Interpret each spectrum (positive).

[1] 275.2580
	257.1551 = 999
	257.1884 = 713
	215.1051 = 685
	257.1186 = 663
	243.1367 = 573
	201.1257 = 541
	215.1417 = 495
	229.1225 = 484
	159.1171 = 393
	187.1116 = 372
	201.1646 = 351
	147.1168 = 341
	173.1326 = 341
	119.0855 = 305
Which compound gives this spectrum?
Ion formula probably C16H35O3+. This spectrum alone may not be enough to confirm it. Elutes at 15.0 min.

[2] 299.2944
	299.2938 = 999 <precursor>
	103.0749 = 161 <C5H11O2+>
	117.0905 = 105 <C6H13O2+>
	71.0851 = 79 <C5H11+>
	85.1007 = 69 <C6H13+>
	97.1007 = 69 <C7H13+>
	83.0851 = 67 <C6H11+>
	69.0695 = 54 <C5H9+>
	135.1164 = 50 <C10H15+>
	57.0695 = 48 <C4H9+>
	95.0850 = 41 <C7H11+>
	125.0956 = 40 <C8H13O+>
	121.1007 = 39 <C9H13+>
	131.1062 = 38 <C7H15O2+>
What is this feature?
[M+H]+ of C19H38O2; a weak lead is Methyl stearate, CCCCCCCCCCCCCCCCCC(=O)OC or something close to it. Class: Fatty Acyls. Elutes at 15.3 min.
Candidates for C19H38O2 [M+H]+, with the chance of each: Methyl stearate, CCCCCCCCCCCCCCCCCC(=O)OC, p=0.42 | not listed, p=0.58

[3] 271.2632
	271.2622 = 999 <precursor>
	103.0747 = 114 <C5H11O2+>
	117.0904 = 95 <C6H13O2+>
	83.0850 = 50 <C6H11+>
	71.0851 = 49 <C5H11+>
	97.1005 = 38 <C7H13+>
	69.0694 = 36 <C5H9+>
	85.1005 = 34 <C6H13+>
	135.1161 = 32 <C10H15+>
	131.1060 = 29 <C7H15O2+>
	121.1005 = 29 <C9H13+>
	57.0701 = 29 <C4H9+>
	95.0849 = 28 <C7H11+>
	243.1730 = 26
Annotation?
Ion C17H35O2+, likely [M+H]+ of C17H34O2; structure open. Elutes at 14.8 min.
Candidates for C17H34O2 [M+H]+, with the chance of each: Methyl hexadecanoate, CCCCCCCCCCCCCCCC(=O)OC, p=0.13 | not listed, p=0.87

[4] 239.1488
	89.0591 = 999 <C4H9O2+>
	133.0853 = 625 <C6H13O3+>
	179.1058 = 280
	207.1004 = 151
	221.1152 = 120
	207.1370 = 106
	165.0906 = 85
	177.1117 = 82 <C8H17O4+ (C2H6O2 lost)>
	161.0956 = 81
	179.0698 = 79
	133.0990 = 79
	221.1517 = 79
	107.0696 = 77 <C4H11O3+>
	151.0955 = 66 <C6H15O4+ (C4H8O2 lost)>
Annotation?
[M+H]+ of C10H22O6; a weak lead is pentaethylene glycol, OCCOCCOCCOCCOCCO or something close to it. This scan alone may not settle the call. Elutes at 15.0 min.
Candidates for C10H22O6 [M+H]+, with the chance of each: pentaethylene glycol, OCCOCCOCCOCCOCCO, p=0.38 | not listed, p=0.62

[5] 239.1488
	89.0590 = 999 <C4H9O2+>
	133.0852 = 669 <C6H13O3+>
	239.1469 = 381 <precursor>
	179.1058 = 273
	207.1003 = 117
	207.1371 = 85
	107.0697 = 85 <C4H11O3+>
	161.0954 = 85
	221.1520 = 83
	151.0959 = 82 <C6H15O4+ (C4H8O2 lost)>
	221.1144 = 81
	165.0903 = 77
	161.1319 = 67
	165.1267 = 65
Annotation?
[M+H]+ of C10H22O6; a weak lead is pentaethylene glycol, OCCOCCOCCOCCOCCO or something close to it. This scan alone may not settle the call. Elutes at 14.6 min.
Candidates for C10H22O6 [M+H]+, with the chance of each: pentaethylene glycol, OCCOCCOCCOCCOCCO, p=0.38 | not listed, p=0.62

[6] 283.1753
	89.0591 = 999 <C4H9O2+ (*CCOCCO)>
	133.0852 = 784 <C6H13O3+ (*CCOCCOCCO)>
	283.1713 = 457 <precursor>
	177.1117 = 119 <C8H17O4+ (*CCOCCOCCOCCO)>
	265.1600 = 78
	107.0694 = 77 <C4H11O3+ (*OCCOCCO)>
	251.1247 = 64
	95.0847 = 61 <C7H11+>
	251.2000 = 55
	239.1469 = 54 <C10H23O6+ (C2H4O lost)>
	130.0851 = 52
	205.1203 = 51
	151.0952 = 49 <C6H15O4+ (*OCCOCCOCCO)>
	209.1158 = 47
Best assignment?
[M+H]+ of C12H26O7, probably Hexaethylene glycol, OCCOCCOCCOCCOCCOCCO. Class: Organooxygen compounds. Elutes at 14.5 min.
Candidates for C12H26O7 [M+H]+, with the chance of each: Hexaethylene glycol, OCCOCCOCCOCCOCCOCCO, p=0.88 | not listed, p=0.12

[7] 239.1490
	89.0592 = 999 <C4H9O2+>
	133.0854 = 642 <C6H13O3+>
	179.1062 = 244
	207.0997 = 140
	107.0698 = 86 <C4H11O3+>
	221.1517 = 86
	161.0956 = 84
	151.0960 = 81 <C6H15O4+ (C4H8O2 lost)>
	165.0904 = 80
	221.1146 = 76
	177.1107 = 72 <C8H17O4+ (C2H6O2 lost)>
	207.1368 = 66
	165.1267 = 58
	179.1425 = 57
Annotation?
[M+H]+ of C10H22O6; a weak lead is pentaethylene glycol, OCCOCCOCCOCCOCCO or something close to it. This scan alone may not settle the call. Elutes at 15.0 min.
Candidates for C10H22O6 [M+H]+, with the chance of each: pentaethylene glycol, OCCOCCOCCOCCOCCO, p=0.35 | not listed, p=0.65

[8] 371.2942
	371.2929 = 999 <precursor>
	89.0591 = 587
	133.0852 = 500
	261.1837 = 123 <C17H25O2+>
	215.1783 = 110 <C16H23+>
	275.1996 = 104 <C18H27O2+ (C7H12 lost)>
	135.1159 = 100 <C10H15+>
	339.2662 = 100 <C24H35O+ (CH4O lost)>
	235.1682 = 95 <C15H23O2+>
	149.1318 = 92 <C11H17+>
	177.1113 = 89
	161.1319 = 84 <C12H17+>
	147.1161 = 73 <C11H15+>
	289.2153 = 71 <C19H29O2+ (C6H10 lost)>
Identity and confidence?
[M+H-2H2O]+ of C25H42O4; probably Methyl Deoxycholate, COC(=O)CCC(C)C1CCC2C3CCC4CC(O)CCC4(C)C3CC(O)C12C or a near isomer. Class: Steroids and steroid derivatives. Elutes at 15.2 min.
Candidates for C25H42O4 [M+H-2H2O]+, with the chance of each: Methyl Deoxycholate, COC(=O)CCC(C)C1CCC2C3CCC4CC(O)CCC4(C)C3CC(O)C12C, p=0.13 | COC(=O)CCC(C)C1CCC2C3C(O)CC4CC(O)CCC4(C)C3CCC12C, p=0.04 | not listed, p=0.83

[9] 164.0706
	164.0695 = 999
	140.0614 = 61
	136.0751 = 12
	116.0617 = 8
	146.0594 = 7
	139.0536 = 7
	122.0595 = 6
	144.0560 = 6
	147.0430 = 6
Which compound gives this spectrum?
Ion formula probably C9H10NO2+. Elutes at 15.3 min.

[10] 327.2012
	98.9835 = 999
	89.0591 = 740 <C4H9O2+>
	133.0852 = 699 <C6H13O3+>
	174.9914 = 280
	295.0952 = 123
	177.1113 = 123 <C8H17O4+>
	116.9942 = 88
	107.0694 = 64 <C4H11O3+>
	253.0841 = 52
	267.1018 = 46
What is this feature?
Ion formula C14H31O8+; adduct and structure open. Class: Organooxygen compounds. Elutes at 14.9 min.

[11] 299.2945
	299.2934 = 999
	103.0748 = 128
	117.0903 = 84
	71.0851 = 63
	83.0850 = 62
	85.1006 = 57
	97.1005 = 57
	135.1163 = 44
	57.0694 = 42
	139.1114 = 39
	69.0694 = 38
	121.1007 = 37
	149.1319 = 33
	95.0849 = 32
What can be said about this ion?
Low-mass fragments fit 117.0903 C6H13O2+, 103.0748 C5H11O2+, 97.1005 C7H13+, 95.0849 C7H11+, 85.1006 C6H13+, 83.0850 C6H11+, 71.0851 C5H11+, 69.0694 C5H9+, 57.0694 C4H9+. Elutes at 14.3 min.

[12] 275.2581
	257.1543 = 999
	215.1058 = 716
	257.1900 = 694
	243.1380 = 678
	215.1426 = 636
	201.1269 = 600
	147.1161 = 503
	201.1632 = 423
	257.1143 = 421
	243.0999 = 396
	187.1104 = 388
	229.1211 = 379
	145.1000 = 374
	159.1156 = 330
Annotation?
Ion formula probably C16H35O3+. This spectrum alone may not be enough to confirm it. Elutes at 14.4 min.

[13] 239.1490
	89.0591 = 999 <C4H9O2+>
	133.0853 = 640 <C6H13O3+>
	239.1473 = 314 <precursor>
	179.1058 = 210
	207.1001 = 110
	107.0696 = 86 <C4H11O3+>
	151.0955 = 76 <C6H15O4+ (C4H8O2 lost)>
	221.1523 = 76
	207.1373 = 75
	161.0953 = 71
	221.1167 = 61
	165.0899 = 61
	165.1266 = 60
	177.1116 = 55 <C8H17O4+ (C2H6O2 lost)>
Annotation?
[M+H]+ of C10H22O6; a weak lead is pentaethylene glycol, OCCOCCOCCOCCOCCO or something close to it. This scan alone may not settle the call. Elutes at 14.3 min.
Candidates for C10H22O6 [M+H]+, with the chance of each: pentaethylene glycol, OCCOCCOCCOCCOCCO, p=0.38 | not listed, p=0.62

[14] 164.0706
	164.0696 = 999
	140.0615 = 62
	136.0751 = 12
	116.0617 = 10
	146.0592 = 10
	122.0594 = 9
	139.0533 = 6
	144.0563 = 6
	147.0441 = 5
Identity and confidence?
Ion formula probably C9H10NO2+. Elutes at 15.3 min.

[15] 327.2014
	89.0591 = 999 <C4H9O2+>
	133.0853 = 892 <C6H13O3+>
	295.0956 = 267
	98.9835 = 223
	253.0854 = 219
	177.1111 = 145 <C8H17O4+>
	267.1010 = 110
	174.9913 = 76
	103.0748 = 74 <C5H11O2+>
	107.0696 = 64 <C4H11O3+>
	85.1006 = 50 <C6H13+>
	117.0902 = 49 <C6H13O2+>
	97.1005 = 47 <C7H13+>
	71.0850 = 47 <C5H11+>
What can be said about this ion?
[M+H]+ of C14H30O8; probably heptaethylene glycol, OCCOCCOCCOCCOCCOCCOCCO or a near isomer. Elutes at 15.3 min.
Candidates for C14H30O8 [M+H]+, with the chance of each: heptaethylene glycol, OCCOCCOCCOCCOCCOCCOCCO, p=0.47 | not listed, p=0.53

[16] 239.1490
	89.0591 = 999 <C4H9O2+>
	133.0853 = 701 <C6H13O3+>
	239.1479 = 335 <precursor>
	179.1060 = 253
	207.0998 = 121
	151.0957 = 83 <C6H15O4+ (C4H8O2 lost)>
	165.0905 = 81
	107.0696 = 80 <C4H11O3+>
	161.0958 = 77
	177.1120 = 77 <C8H17O4+ (C2H6O2 lost)>
	207.1371 = 71
	221.1136 = 65
	221.1523 = 64
	161.1314 = 53
Which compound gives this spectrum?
[M+H]+ of C10H22O6; probably pentaethylene glycol, OCCOCCOCCOCCOCCO or a near isomer. Class: Organooxygen compounds. Elutes at 14.4 min.
Candidates for C10H22O6 [M+H]+, with the chance of each: pentaethylene glycol, OCCOCCOCCOCCOCCO, p=0.41 | not listed, p=0.59

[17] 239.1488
	89.0591 = 999 <C4H9O2+>
	133.0853 = 629 <C6H13O3+>
	239.1476 = 343 <precursor>
	179.1057 = 247
	207.0994 = 126
	221.1523 = 96
	221.1149 = 91
	107.0695 = 90 <C4H11O3+>
	165.0902 = 83
	161.0951 = 80
	207.1367 = 72
	151.0954 = 70 <C6H15O4+ (C4H8O2 lost)>
	179.0703 = 67
	161.1308 = 65
Which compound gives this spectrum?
Ion C10H23O6+, likely [M+H]+ of C10H22O6; structure open. This scan alone may not settle the call. Elutes at 14.6 min.
Candidates for C10H22O6 [M+H]+, with the chance of each: pentaethylene glycol, OCCOCCOCCOCCOCCO, p=0.28 | not listed, p=0.72

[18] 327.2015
	89.0590 = 999 <C4H9O2+>
	133.0852 = 864 <C6H13O3+>
	98.9835 = 616
	295.0952 = 266
	174.9913 = 171
	177.1111 = 164 <C8H17O4+>
	253.0848 = 160
	267.1003 = 98
	107.0697 = 76 <C4H11O3+>
	116.9941 = 64
What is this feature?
[M+H]+ of C14H30O8; probably heptaethylene glycol, OCCOCCOCCOCCOCCOCCOCCO or a near isomer. Elutes at 15.1 min.
Candidates for C14H30O8 [M+H]+, with the chance of each: heptaethylene glycol, OCCOCCOCCOCCOCCOCCOCCO, p=0.47 | not listed, p=0.53

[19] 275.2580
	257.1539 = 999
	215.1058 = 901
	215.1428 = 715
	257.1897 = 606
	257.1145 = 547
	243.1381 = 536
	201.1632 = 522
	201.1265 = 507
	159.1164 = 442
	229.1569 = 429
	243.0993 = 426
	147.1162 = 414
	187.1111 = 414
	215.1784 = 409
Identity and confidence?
Unassigned. Elutes at 14.8 min.

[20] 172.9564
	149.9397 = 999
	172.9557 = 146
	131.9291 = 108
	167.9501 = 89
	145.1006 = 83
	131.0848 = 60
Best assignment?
Likely inorganic or metal-containing ion. Elutes at 14.3 min.

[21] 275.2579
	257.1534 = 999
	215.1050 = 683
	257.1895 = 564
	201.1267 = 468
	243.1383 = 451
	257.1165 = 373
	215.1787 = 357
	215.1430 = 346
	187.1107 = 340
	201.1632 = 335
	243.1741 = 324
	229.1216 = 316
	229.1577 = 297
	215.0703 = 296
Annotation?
Ion formula probably C16H35O3+. This spectrum alone may not be enough to confirm it. Elutes at 14.8 min.

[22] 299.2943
	299.2934 = 999 <precursor>
	103.0747 = 168 <C5H11O2+>
	117.0904 = 114 <C6H13O2+>
	71.0850 = 83 <C5H11+>
	97.1006 = 73 <C7H13+>
	83.0850 = 71 <C6H11+>
	85.1006 = 71 <C6H13+>
	57.0695 = 55 <C4H9+>
	69.0694 = 54 <C5H9+>
	135.1162 = 50 <C10H15+>
	125.0954 = 42 <C8H13O+>
	149.1318 = 42 <C11H17+>
	95.0849 = 41 <C7H11+>
	121.1006 = 40 <C9H13+>
Best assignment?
[M+H]+ of C19H38O2; a weak lead is Methyl stearate, CCCCCCCCCCCCCCCCCC(=O)OC or something close to it. Class: Fatty Acyls. Elutes at 15.2 min.
Candidates for C19H38O2 [M+H]+, with the chance of each: Methyl stearate, CCCCCCCCCCCCCCCCCC(=O)OC, p=0.42 | not listed, p=0.58

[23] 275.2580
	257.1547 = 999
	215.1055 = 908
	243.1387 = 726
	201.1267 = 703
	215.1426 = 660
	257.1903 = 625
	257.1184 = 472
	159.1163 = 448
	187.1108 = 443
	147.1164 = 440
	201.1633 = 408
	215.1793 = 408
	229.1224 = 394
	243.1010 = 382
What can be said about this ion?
Ion formula probably C16H35O3+. This spectrum alone may not be enough to confirm it. Elutes at 14.4 min.

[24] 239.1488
	89.0592 = 999 <C4H9O2+>
	133.0854 = 674 <C6H13O3+>
	179.1057 = 259
	207.1000 = 137
	221.1149 = 116
	207.1369 = 90
	107.0695 = 88 <C4H11O3+>
	221.1519 = 83
	165.0903 = 82
	161.0957 = 70
	151.0954 = 66 <C6H15O4+ (C4H8O2 lost)>
	177.1116 = 64 <C8H17O4+ (C2H6O2 lost)>
	165.1268 = 59
	189.0900 = 57
What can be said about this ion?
[M+H]+ of C10H22O6; a weak lead is pentaethylene glycol, OCCOCCOCCOCCOCCO or something close to it. This scan alone may not settle the call. Elutes at 14.8 min.
Candidates for C10H22O6 [M+H]+, with the chance of each: pentaethylene glycol, OCCOCCOCCOCCOCCO, p=0.38 | not listed, p=0.62

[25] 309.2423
	277.2149 = 999 <C18H29O2+ (CH4O lost)>
	309.2396 = 293 <precursor>
	259.2044 = 145 <C18H27O+ (CH6O2 lost)>
	165.1268 = 119 <C11H17O+>
	249.2205 = 109 <C17H29O+ (C2H4O2 lost)>
	109.1006 = 107 <C8H13+>
	161.1321 = 104 <C12H17+>
	135.1161 = 103 <C10H15+>
	151.1109 = 103 <C10H15O+>
	95.0849 = 98 <C7H11+>
	179.1421 = 96 <C12H19O+>
	133.1003 = 94 <C10H13+>
	231.2089 = 92 <C17H27+ (C2H6O3 lost)>
	147.1161 = 84 <C11H15+>
What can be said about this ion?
Ion C19H33O3+, likely [M+H]+ of C19H32O3; structure open. Class: Fatty Acyls. Elutes at 15.1 min.

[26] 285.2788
	285.2776 = 999 <precursor>
	103.0747 = 136 <C5H11O2+>
	117.0904 = 82 <C6H13O2+>
	71.0850 = 70 <C5H11+>
	83.0850 = 57 <C6H11+>
	85.1006 = 57 <C6H13+>
	97.1005 = 55 <C7H13+>
	121.0643 = 53
	95.0849 = 49 <C7H11+>
	57.0694 = 48 <C4H9+>
	240.2312 = 48
	135.1161 = 44 <C10H15+>
	267.1738 = 43
	211.0742 = 42
Best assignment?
Likely the lipid FA 17:0 methyl ester (C18H36O2, [M+H]+). Elutes at 15.3 min.

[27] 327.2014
	98.9835 = 999
	89.0591 = 751 <C4H9O2+>
	133.0853 = 684 <C6H13O3+>
	174.9913 = 303
	295.0954 = 139
	177.1112 = 135 <C8H17O4+>
	116.9940 = 89
	130.0859 = 63
	107.0693 = 55 <C4H11O3+>
	253.0858 = 52
	267.0997 = 47
Identity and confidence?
Ion formula C14H31O8+; adduct and structure open. Class: Organooxygen compounds. Elutes at 14.5 min.

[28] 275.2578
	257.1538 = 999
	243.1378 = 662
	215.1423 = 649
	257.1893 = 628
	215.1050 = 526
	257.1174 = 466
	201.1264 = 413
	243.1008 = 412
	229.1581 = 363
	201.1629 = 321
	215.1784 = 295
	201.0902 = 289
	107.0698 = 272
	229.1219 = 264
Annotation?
Ion formula probably C16H35O3+. This spectrum alone may not be enough to confirm it. Elutes at 14.6 min.

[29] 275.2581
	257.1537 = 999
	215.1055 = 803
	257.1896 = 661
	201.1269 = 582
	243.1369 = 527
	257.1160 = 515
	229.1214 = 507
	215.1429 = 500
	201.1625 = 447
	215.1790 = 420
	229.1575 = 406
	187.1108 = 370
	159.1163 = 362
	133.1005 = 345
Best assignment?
Unassigned. Elutes at 15.0 min.

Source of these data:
Source given for the study: environmental samples
Instrument: LTQ Orbitrap Elite
Latitude and longitude as deposited: 32.55 N, 117.08 W
Material: seawater or river water
Extract: PPL solid-phase extraction
Setting: river water (Tijuana River)
Site: Tijuana River
Method: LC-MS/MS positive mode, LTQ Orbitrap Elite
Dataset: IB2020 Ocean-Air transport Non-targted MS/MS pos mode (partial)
